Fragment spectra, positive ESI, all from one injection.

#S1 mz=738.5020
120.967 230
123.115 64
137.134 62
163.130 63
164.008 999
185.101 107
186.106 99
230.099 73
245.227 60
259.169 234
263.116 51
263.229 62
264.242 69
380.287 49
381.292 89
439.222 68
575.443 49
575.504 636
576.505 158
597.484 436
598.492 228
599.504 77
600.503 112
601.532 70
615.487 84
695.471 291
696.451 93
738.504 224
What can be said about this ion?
Likely the lipid PE 34:2 (C39H74NO8P, [M+Na]+). Retention time: 8.2 min.
Assigned peaks: 137.134: C10H17+; 164.008: C2H8NNaO4P+; 245.227: C18H29+; 439.222: C21H37NaO6P+; 597.484: C37H66NaO4+; 598.492: C33H70NNaO4P+; 599.504: C37H68NaO4+; 600.503: C38H66NO4+; 601.532: C36H74O4P+; 738.504: C39H74NNaO8P+ (precursor)

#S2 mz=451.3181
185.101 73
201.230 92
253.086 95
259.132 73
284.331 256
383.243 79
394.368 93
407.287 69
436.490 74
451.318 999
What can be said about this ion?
The ion is C28H44NaO3+. This ion alone may not settle the call. Retention time: 8.1 min.

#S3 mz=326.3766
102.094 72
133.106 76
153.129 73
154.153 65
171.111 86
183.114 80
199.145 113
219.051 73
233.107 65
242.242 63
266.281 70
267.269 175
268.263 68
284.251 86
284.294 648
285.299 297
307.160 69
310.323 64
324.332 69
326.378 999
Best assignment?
Best ion formula, uncertain: C22H48N+. This scan alone may not settle the call. Retention time: 8.3 min.

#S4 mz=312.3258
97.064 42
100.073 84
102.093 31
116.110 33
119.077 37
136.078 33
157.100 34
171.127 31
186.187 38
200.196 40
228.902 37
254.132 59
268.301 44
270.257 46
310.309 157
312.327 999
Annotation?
Best ion formula, uncertain: C20H42NO+. Retention time: 8.3 min.

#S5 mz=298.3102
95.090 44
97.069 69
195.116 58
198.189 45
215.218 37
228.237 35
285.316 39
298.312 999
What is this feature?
Best ion formula, uncertain: C19H40NO+. Retention time: 8.3 min.

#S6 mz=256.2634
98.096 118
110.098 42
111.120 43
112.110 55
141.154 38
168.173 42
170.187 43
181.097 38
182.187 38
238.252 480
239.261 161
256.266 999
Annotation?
The ion is C16H34NO+. This scan alone may not settle the call. Retention time: 8.0 min.

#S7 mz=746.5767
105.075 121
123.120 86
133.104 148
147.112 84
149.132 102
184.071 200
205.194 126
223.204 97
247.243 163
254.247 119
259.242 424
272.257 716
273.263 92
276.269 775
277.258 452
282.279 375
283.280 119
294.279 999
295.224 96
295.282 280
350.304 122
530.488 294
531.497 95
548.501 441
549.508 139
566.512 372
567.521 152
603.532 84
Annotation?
Tentatively the lipid HexCer 35:1;O4 (C41H79NO10, [M+H]+). This scan alone may not settle the call. Retention time: 8.1 min.
Assigned peaks: 149.132: C11H17+; 247.243: C18H31+; 259.242: C19H31+; 276.269: C19H34N+; 282.279: C18H36NO+; 294.279: C19H36NO+; 531.497: C32H67O5+; 548.501: C39H64O+•; 549.508: C39H65O+

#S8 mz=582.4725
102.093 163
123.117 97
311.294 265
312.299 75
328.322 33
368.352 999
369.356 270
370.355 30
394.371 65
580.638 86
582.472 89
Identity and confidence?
The ion is C34H64NO6+. This scan alone may not settle the call. Retention time: 7.8 min.
Assigned peaks: 123.117: C9H15+; 311.294: C20H39O2+; 368.352: C23H46NO2+; 394.371: C25H48NO2+; 582.472: C34H64NO6+ (precursor)

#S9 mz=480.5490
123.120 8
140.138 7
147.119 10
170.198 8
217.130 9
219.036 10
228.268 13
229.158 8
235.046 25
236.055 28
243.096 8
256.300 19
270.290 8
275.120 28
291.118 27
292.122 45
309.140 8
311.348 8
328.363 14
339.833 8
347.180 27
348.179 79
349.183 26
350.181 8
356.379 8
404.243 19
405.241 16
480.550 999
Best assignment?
Best ion formula, uncertain: C33H70N+. This scan alone may not settle the call. Retention time: 8.5 min.

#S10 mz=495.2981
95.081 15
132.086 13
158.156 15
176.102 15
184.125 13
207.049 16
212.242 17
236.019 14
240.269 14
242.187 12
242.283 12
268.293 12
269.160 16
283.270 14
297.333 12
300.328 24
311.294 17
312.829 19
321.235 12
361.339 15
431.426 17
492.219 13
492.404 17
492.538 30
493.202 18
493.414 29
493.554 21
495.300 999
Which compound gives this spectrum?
The ion is C29H45NaO3P+. This ion alone may not settle the call. Retention time: 8.4 min.

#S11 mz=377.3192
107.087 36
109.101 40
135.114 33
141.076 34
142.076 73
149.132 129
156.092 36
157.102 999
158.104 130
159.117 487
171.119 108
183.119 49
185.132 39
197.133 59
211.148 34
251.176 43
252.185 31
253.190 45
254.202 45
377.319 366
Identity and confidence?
Best ion formula, uncertain: C28H41+. Retention time: 8.1 min.
Assigned peaks: 109.101: C8H13+; 149.132: C11H17+; 157.102: C12H13+; 159.117: C12H15+; 197.133: C15H17+; 377.319: C28H41+ (precursor)

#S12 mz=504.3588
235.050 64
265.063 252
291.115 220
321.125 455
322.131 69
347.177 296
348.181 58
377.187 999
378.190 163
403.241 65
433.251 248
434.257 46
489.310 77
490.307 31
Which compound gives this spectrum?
Best ion formula, uncertain: C30H51NO3P+. Much of the strong signal is not assigned to this ion. Retention time: 8.5 min.

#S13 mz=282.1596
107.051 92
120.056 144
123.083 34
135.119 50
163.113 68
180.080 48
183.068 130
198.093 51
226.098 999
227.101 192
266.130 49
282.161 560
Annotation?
[M+H]+ of C17H19N3O; best candidate, uncertain: 2-(benzotriazol-2-yl)-6-tert-butyl-4-methylphenol, Cc1cc(-n2nc3ccccc3n2)c(O)c(C(C)(C)C)c1. Class: Azoles. Retention time: 7.8 min.
Chance of each structure for C17H19N3O [M+H]+: 2-(benzotriazol-2-yl)-6-tert-butyl-4-methylphenol, Cc1cc(-n2nc3ccccc3n2)c(O)c(C(C)(C)C)c1 0.54; 2-(benzotriazol-2-yl)-6-tert-butyl-3-methylphenol, Cc1ccc(C(C)(C)C)c(O)c1-n1nc2ccccc2n1 0.05; 2-(benzotriazol-2-yl)-4-tert-butyl-6-methylphenol, Cc1cc(C(C)(C)C)cc(-n2nc3ccccc3n2)c1O 0.03; 2-(benzotriazol-2-yl)-5-tert-butyl-4-methylphenol, Cc1cc(-n2nc3ccccc3n2)c(O)cc1C(C)(C)C 0.03; other 0.35
Assigned peaks: 107.051: C7H7O+; 120.056: C6H6N3+; 163.113: C11H15O+; 183.068: C12H9NO+•; 198.093: C13H12NO+ (loss of C4H8N2); 226.098: C13H12N3O+ (loss of C4H8); 266.130: C16H16N3O+ (loss of CH4); 282.161: C17H20N3O+ (precursor)

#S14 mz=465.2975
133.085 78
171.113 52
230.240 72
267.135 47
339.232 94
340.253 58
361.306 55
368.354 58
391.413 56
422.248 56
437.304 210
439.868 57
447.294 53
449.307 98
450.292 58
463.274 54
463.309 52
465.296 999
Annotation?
Best ion formula, uncertain: C28H42NaO4+. This ion alone may not settle the call. Retention time: 7.7 min.

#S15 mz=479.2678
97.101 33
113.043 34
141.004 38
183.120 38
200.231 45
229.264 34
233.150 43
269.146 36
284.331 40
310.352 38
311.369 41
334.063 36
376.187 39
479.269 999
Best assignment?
Best ion formula, uncertain: C28H41NaO3P+. This ion alone may not settle the call. Retention time: 8.0 min.

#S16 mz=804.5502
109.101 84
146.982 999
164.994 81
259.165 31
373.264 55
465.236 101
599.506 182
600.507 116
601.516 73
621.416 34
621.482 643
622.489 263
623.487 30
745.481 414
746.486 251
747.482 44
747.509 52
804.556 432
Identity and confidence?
Tentatively the lipid PC 36:4 (C44H80NO8P, [M+Na]+). Retention time: 8.1 min.
Assigned peaks: 109.101: C8H13+; 146.982: C2H5NaO4P+; 745.481: C41H71NaO8P+ (loss of C3H9N); 746.486: C41H72NaO8P+•; 804.556: C44H80NNaO8P+ (precursor)

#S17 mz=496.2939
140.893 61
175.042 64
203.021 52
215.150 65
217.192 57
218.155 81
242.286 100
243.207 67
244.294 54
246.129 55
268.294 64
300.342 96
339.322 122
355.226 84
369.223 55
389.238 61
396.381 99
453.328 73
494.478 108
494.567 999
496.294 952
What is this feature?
Best ion formula, uncertain: C28H44NNaO3P+. This ion alone may not settle the call. Retention time: 7.9 min.

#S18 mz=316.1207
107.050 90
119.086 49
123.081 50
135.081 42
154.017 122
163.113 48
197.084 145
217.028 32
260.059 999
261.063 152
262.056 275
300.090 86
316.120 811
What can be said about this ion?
Likely Bumetrizole, Cc1cc(-n2nc3ccc(Cl)cc3n2)c(O)c(C(C)(C)C)c1 (C17H18ClN3O, [M+H]+). Class: Azoles. Retention time: 8.2 min.
Chance of each structure for C17H18ClN3O [M+H]+: Bumetrizole, Cc1cc(-n2nc3ccc(Cl)cc3n2)c(O)c(C(C)(C)C)c1 0.83; other 0.17
Assigned peaks: 107.050: C7H7O+; 119.086: C9H11+; 123.081: C8H11O+; 135.081: C9H11O+; 154.017: C6H5ClN3+ (*n1nc2ccc(Cl)cc2n1); 163.113: C11H15O+ (*c1cc(C)cc(C(C)(C)C)c1O); 197.084: C10H14ClN2+; 260.059: C13H11ClN3O+ (*c1cc(C)cc(-n2nc3ccc(Cl)cc3n2)c1O); 300.090: C16H15ClN3O+ (loss of CH4); 316.120: C17H19ClN3O+ (precursor)

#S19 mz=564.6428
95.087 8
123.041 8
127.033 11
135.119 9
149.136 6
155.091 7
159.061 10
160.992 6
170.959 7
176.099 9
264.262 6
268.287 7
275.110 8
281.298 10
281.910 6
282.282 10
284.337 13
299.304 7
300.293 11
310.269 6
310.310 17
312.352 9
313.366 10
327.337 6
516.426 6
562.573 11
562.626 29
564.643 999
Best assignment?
Best ion formula, uncertain: C39H82N+. Retention time: 8.4 min.

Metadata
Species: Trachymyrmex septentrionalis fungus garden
Mass spectrometer: maXis
Sample: method: C18 reversed phase, ESI positive, maXis Q-TOF; material: fungus garden; extract: dichloromethane:methanol 2:1
Project: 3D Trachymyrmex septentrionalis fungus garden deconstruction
